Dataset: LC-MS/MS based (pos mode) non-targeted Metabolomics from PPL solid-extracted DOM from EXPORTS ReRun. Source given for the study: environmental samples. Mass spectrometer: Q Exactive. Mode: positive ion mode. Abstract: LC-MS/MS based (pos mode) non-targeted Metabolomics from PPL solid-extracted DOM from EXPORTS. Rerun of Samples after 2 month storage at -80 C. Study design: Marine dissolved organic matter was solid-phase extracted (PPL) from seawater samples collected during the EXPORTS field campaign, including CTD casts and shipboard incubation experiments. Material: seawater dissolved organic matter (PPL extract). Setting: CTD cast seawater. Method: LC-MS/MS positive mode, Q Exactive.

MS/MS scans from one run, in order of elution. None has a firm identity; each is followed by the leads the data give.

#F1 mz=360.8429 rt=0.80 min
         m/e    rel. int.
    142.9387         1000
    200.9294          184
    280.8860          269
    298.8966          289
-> Reads as inorganic or metal-containing ion. Estimated probability 0.80.

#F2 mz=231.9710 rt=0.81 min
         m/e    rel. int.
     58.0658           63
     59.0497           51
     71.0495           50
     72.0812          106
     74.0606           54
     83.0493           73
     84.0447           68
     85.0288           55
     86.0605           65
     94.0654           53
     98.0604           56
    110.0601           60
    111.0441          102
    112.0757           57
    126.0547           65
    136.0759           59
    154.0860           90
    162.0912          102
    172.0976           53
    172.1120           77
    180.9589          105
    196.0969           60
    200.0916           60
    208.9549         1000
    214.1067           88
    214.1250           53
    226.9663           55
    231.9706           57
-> Reads as inorganic or metal-containing ion. A better scan would help confirm this. Estimated probability 0.78.

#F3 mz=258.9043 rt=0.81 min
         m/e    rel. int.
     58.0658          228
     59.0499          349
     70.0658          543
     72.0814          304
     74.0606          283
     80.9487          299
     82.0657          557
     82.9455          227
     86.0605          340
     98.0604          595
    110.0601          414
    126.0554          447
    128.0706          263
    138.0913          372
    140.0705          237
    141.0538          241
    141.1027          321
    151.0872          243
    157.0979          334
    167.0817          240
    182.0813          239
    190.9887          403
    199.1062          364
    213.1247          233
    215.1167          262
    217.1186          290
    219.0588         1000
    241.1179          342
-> No confident formula. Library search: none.

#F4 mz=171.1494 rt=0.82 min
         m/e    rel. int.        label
     55.0550          129      C4H7+
     58.0658          125     C3H8N+
     72.0450          763 C3H6NO+ (loss of C6H13N)
     83.0862          204 C6H11+ (loss of C3H8N2O)
     85.0761           58 C4H9N2+ (loss of C5H10O)
     89.0714          932 C3H9N2O+ (loss of C6H10)
     91.0240           87
     98.0604           42 C5H8NO+ (loss of C4H11N)
    109.0351           53
    111.0438           67
    112.1120           55 C7H14N+ (loss of C2H5NO)
    126.0913          154 C7H12NO+ (loss of C2H7N)
    139.0494           39
    139.0724           78
    139.0862          108
    143.1174           82 C7H15N2O+ (loss of C2H4)
    153.1015           82
    171.1485         1000 C9H19N2O+ (precursor)
-> Likely formula C9H18N2O ([M+H]+, ion C9H19N2O+). Estimated probability 0.89.
Structure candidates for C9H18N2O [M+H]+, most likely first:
  3-Cyclohexyl-1,1-dimethylurea, CN(C)C(=O)NC1CCCCC1 0.27
  none of these 0.73

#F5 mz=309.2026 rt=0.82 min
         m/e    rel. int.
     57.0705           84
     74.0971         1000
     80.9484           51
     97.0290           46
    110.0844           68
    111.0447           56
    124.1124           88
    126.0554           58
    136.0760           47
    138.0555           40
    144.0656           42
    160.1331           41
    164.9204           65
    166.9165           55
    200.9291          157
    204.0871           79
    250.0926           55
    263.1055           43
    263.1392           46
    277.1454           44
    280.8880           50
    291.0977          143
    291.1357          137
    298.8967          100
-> No confident formula. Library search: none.

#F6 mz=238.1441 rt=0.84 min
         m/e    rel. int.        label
     64.0163           13
     80.9485            9
     82.9452            9
     84.9602           12
    108.0812           14    C7H10N+
    124.0758           12   C7H10NO+
    146.0964           10 C10H12N+ (loss of C3H8O3)
    148.0753            9 C9H10NO+ (loss of C4H10O2)
    150.0911            9 C9H12NO+ (loss of C4H8O2)
    150.1286            9 C10H16N+ (loss of C3H4O3)
    152.0706            8 C8H10NO2+ (loss of C5H10O)
    166.1233           44 C10H16NO+ (loss of C3H4O2)
    174.0919           13 C11H12NO+ (loss of C2H8O2)
    176.1066           10 C11H14NO+ (loss of C2H6O2)
    178.0861           19 C10H12NO2+ (loss of C3H8O)
    180.1023           16 C10H14NO2+ (loss of C3H6O)
    180.8945           25
    192.0658            9
    192.1016           46 C11H14NO2+ (loss of C2H6O)
    192.1382           14 C12H18NO+ (loss of CH2O2)
    194.1173           11 C11H16NO2+ (loss of C2H4O)
    202.1237            9 C13H16NO+ (loss of 2 H2O)
    214.9032           12
    220.0963           86
    220.1335           21 C13H18NO2+ (loss of H2O)
    221.0923           11
    224.8526           16
    238.1437         1000 C13H20NO3+ (precursor)
-> Ion formula C13H20NO3+; adduct and structure open. Estimated probability 0.93.

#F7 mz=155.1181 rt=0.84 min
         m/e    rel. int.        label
     58.0658          798 C3H8N+ (loss of C5H7NO)
     67.0548           54 C5H7+ (loss of C3H8N2O)
     70.0657           95 C4H8N+ (loss of C4H7NO)
     72.9374           38
     81.0704          568 C6H9+ (loss of C2H6N2O)
     85.0654           90 C5H9O+ (loss of C3H6N2)
     93.0703           88 C7H9+ (loss of CH6N2O)
     95.0496           81 C6H7O+ (loss of C2H8N2)
    109.0651          672 C7H9O+ (loss of CH6N2)
    113.9640           48
    127.1232          215 C7H15N2+ (loss of CO)
    128.9955           38
    137.0595          134
    137.0709          268
    138.0005           68
    141.0018          129
    150.0066          134
    155.1178         1000 C8H15N2O+ (precursor)
-> Likely formula C8H14N2O ([M+H]+, ion C8H15N2O+). Estimated probability 0.81.

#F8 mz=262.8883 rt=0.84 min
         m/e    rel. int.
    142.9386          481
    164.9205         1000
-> Reads as inorganic or metal-containing ion. Estimated probability 0.80.

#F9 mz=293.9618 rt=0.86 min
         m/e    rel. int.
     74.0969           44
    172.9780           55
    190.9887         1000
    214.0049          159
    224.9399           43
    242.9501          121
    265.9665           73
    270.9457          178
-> Reads as inorganic or metal-containing ion. Estimated probability 0.80.

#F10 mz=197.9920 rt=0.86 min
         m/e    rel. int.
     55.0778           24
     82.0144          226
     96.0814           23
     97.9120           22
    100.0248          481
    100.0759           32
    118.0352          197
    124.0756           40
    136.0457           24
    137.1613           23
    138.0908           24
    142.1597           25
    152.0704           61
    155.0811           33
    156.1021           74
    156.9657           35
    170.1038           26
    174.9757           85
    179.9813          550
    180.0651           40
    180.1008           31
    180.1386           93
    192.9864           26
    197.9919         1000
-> Losses from the precursor: H2O to 179.9813, SO3 to 118.0352. No confident formula. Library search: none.

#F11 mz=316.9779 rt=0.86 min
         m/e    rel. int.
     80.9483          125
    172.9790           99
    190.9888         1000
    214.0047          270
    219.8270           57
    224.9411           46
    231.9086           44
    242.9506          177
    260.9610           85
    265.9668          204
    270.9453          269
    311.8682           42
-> Reads as inorganic or metal-containing ion. Estimated probability 0.80.

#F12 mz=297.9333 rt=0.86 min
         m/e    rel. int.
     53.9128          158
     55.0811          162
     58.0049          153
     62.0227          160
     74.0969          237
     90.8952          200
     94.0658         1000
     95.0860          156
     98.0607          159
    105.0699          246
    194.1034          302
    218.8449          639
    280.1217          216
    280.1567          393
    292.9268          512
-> Reads as inorganic or metal-containing ion. A better scan would help confirm this. Estimated probability 0.78.

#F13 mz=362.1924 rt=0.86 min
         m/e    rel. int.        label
     56.0503         1000     C3H6N+
     69.0339          161     C4H5O+
     73.0767          179    C3H9N2+
     74.0969          357    C4H12N+
     80.9485          199
    138.0546          254   C7H8NO2+
    142.9388          445
    152.0711          202  C8H10NO2+
    164.0694          180
    168.0654          173  C8H10NO3+
    184.1733          174
    194.0800          350
    258.9616          230
    295.1282          164
    304.1521          158
-> Likely formula C15H27N3O7 ([M+H]+, ion C15H28N3O7+). A better scan would help confirm this. Estimated probability 0.75.

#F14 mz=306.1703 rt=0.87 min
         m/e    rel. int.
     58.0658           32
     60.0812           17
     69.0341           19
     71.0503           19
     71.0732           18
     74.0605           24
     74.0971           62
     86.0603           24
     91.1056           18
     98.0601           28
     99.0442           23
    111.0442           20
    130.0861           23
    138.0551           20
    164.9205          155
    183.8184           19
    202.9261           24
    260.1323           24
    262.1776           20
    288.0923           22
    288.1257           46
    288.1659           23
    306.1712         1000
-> Best ion formula, uncertain: C17H24NO4+. A better scan would help confirm this.

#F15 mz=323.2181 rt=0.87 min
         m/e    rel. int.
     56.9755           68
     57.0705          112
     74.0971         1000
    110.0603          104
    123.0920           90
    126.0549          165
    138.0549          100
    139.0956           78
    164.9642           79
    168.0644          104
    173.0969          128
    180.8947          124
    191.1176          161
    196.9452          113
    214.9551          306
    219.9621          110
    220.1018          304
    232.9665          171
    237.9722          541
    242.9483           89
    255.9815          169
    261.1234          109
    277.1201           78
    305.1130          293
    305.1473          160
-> Small ions: 123.0920 C7H11N2+, 110.0603 C6H8NO+, 74.0971 C4H12N+. No confident formula. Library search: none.

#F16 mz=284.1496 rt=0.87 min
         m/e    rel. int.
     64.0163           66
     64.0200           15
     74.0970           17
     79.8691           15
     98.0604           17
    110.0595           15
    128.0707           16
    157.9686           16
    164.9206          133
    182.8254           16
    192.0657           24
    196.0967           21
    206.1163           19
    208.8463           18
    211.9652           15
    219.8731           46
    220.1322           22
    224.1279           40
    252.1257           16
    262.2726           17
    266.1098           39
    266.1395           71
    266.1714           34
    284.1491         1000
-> Best ion formula, uncertain: C14H22NO5+. Another ion of the same compound would help confirm this.

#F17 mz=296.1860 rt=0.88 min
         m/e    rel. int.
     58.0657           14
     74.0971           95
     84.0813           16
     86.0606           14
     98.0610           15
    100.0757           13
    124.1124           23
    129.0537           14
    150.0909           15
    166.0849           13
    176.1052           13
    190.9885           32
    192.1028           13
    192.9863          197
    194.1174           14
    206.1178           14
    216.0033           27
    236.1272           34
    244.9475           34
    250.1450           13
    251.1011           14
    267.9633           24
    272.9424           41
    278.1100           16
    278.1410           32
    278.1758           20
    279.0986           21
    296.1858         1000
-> Best ion formula, uncertain: C16H26NO4+. A better scan would help confirm this.

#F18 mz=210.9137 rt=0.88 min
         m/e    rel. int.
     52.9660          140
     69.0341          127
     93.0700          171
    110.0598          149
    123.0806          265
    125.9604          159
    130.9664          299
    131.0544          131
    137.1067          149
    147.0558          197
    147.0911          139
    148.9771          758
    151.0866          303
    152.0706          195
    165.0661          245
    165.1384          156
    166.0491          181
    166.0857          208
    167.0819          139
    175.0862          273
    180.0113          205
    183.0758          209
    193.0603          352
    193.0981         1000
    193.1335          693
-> No confident formula. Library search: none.

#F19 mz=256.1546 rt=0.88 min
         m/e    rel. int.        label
     55.0548           19      C4H7+
     56.0502           30     C3H6N+
     58.0658           28     C3H8N+
     86.0608           23    C4H8NO+
     88.0760           29   C4H10NO+
     95.0860           18     C7H11+
     96.0810           22    C6H10N+
     98.0606           20    C5H8NO+
     98.0967           30    C6H12N+
    111.0909           21
    124.0756           30   C7H10NO+
    126.0550           23   C6H8NO2+
    142.0869           26  C7H12NO2+
    196.1331           56 C11H18NO2+ (loss of C2H4O2)
    208.9570           23
    209.9558          181
    210.1492           25 C12H20NO2+ (loss of CH2O2)
    219.1562           73
    220.1334           28 C13H18NO2+ (loss of 2 H2O)
    238.1190           38
    238.1449          123 C13H20NO3+ (loss of H2O)
    238.1799           43
    250.9100           33
    256.1542         1000 C13H22NO4+ (precursor)
-> Best ion formula, uncertain: C13H22NO4+. Estimated probability 0.64.
